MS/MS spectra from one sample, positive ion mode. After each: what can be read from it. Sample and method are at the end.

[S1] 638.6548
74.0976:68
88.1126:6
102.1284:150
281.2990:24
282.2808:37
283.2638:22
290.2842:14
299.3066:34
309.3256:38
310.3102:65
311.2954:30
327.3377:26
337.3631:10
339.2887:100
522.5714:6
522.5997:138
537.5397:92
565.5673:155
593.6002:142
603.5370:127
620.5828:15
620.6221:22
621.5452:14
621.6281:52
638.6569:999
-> Best ion formula, uncertain: C40H84N3O2+. This ion alone may not settle the call. tR 8.6 min.
Annotated peaks: 638.6569 precursor; 621.6281 C40H81N2O2+ (NH3 lost); 593.6002 C38H77N2O2+ (C2H7N lost); 565.5673 C36H73N2O2+ (C4H11N lost); 522.5714 C34H72N3+; 327.3377 C20H43N2O+; 311.2954 C20H39O2+; 310.3102 C20H40NO+; 309.3256 C20H41N2+; 299.3066 C18H39N2O+; 290.2842 C20H36N+; 283.2638 C18H35O2+; 102.1284 C6H16N+; 88.1126 C5H14N+

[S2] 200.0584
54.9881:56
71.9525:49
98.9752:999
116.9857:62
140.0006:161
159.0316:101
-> Probably not a sample metabolite as such: calcium adduct ion, CaC7H14NO3+. tR 8.7 min.

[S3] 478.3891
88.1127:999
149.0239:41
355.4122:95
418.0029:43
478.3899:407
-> Best ion formula, uncertain: C29H52NO4+. Likely class: Steroids and steroid derivatives. tR 9.1 min.
Annotated peaks: 478.3899 precursor; 149.0239 C8H5O3+; 88.1127 C5H14N+

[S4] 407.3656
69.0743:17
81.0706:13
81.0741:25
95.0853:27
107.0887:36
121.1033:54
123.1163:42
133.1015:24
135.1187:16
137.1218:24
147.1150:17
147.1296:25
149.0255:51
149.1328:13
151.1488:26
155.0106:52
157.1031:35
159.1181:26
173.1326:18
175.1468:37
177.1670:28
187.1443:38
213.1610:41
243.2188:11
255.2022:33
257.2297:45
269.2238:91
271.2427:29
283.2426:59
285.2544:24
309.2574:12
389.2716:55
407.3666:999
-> Best ion formula, uncertain: C30H47+. This ion alone may not settle the call. tR 9.2 min.

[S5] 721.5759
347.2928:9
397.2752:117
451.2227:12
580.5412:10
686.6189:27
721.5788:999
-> Formula candidates: C47H77O5+, score 0.16. tR 9.1 min.

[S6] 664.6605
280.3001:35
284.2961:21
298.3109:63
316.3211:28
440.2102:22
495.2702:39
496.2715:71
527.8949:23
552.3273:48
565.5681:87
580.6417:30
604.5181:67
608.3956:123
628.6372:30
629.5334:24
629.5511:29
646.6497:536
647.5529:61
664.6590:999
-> A weak lead: Cer 43:1;O2, C43H85NO3, [M+H]+. tR 8.9 min.
Annotated peaks: 664.6590 precursor; 646.6497 C43H84NO2+ (H2O lost); 628.6372 C43H82NO+ (2 H2O lost); 580.6417 C39H82NO+ (C4H4O2 lost); 565.5681 C41H73+ (C2H13NO3 lost); 316.3211 C19H42NO2+; 298.3109 C19H40NO+; 284.2961 C18H38NO+; 280.3001 C19H38N+

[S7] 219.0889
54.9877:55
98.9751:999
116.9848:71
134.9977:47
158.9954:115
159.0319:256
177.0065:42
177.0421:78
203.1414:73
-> Reads as metal adduct ion. tR 9.0 min.

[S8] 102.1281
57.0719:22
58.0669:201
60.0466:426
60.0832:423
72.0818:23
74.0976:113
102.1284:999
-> Best ion formula, uncertain: C6H16N+. tR 9.0 min.

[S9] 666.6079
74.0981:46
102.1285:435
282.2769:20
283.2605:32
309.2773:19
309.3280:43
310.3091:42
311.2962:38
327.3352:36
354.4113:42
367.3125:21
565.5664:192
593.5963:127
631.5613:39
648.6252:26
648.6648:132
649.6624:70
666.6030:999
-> Best ion formula, uncertain: C41H80NO5+. A better scan would help confirm this. tR 9.1 min.

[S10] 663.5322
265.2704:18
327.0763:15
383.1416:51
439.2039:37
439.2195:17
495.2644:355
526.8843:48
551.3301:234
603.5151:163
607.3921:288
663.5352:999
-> Best ion formula, uncertain: C39H76KO5+. This ion alone may not settle the call. tR 8.9 min.

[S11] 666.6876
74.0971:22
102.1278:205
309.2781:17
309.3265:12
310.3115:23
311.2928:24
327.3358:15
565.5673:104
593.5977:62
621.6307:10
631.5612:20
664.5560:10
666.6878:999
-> Formula candidates: C47H88N+, score 0.22. Low-mass fragments fit 102.1278 C6H16N+, 74.0971 C4H12N+. tR 8.9 min.

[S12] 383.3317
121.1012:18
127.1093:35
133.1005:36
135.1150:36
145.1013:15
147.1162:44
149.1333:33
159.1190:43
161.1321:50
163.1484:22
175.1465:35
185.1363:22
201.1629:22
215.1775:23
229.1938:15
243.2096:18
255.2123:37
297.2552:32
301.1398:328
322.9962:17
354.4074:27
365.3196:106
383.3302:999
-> Composition C27H43O+; not identified further. tR 9.1 min.

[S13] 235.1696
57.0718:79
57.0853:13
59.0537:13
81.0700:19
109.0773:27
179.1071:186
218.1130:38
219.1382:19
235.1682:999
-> Best ion formula, uncertain: C15H23O2+. This spectrum alone may not be enough to confirm it. tR 8.9 min.
Annotated peaks: 235.1682 precursor; 219.1382 C14H19O2+ (CH4 lost); 179.1071 C11H15O2+ (C4H8 lost); 81.0700 C6H9+
Chance of each structure for C15H22O2 [M+H]+: 3,5-Ditert-butyl-4-hydroxybenzaldehyde, CC(C)(C)c1cc(C=O)cc(C(C)(C)C)c1O: 0.46; 3,5-Di-tert-butylsalicylaldehyde, CC(C)(C)c1cc(C=O)c(O)c(C(C)(C)C)c1: 0.11; something else: 0.43

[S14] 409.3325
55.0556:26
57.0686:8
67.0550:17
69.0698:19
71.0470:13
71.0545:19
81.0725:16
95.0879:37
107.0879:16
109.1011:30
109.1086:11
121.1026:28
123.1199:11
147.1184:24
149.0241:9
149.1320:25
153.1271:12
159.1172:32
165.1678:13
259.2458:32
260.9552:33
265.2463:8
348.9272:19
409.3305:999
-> Low-mass fragments fit 159.1172 C12H15+, 149.1320 C11H17+, 109.1011 C8H13+, 69.0698 C5H9+, 67.0550 C5H7+. tR 8.9 min.

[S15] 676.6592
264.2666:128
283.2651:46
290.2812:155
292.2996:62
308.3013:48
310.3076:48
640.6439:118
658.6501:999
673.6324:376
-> A weak lead: Cer 44:2;O2, C44H85NO3, [M+H]+. tR 9.0 min.
Annotated peaks: 658.6501 C44H84NO2+ (H2O lost); 292.2996 C20H38N+; 264.2666 C18H34N+

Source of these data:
Organism or sample type: Homo sapiens
This injection: material: cells; strain: Huh7 Lok cell line; method: QTOF positive mode; dose: 200 uM; treatment: oleic acid; genotype: PPP1R3B overexpression; medium: delipidated serum DMEM; time: 24 h
Study: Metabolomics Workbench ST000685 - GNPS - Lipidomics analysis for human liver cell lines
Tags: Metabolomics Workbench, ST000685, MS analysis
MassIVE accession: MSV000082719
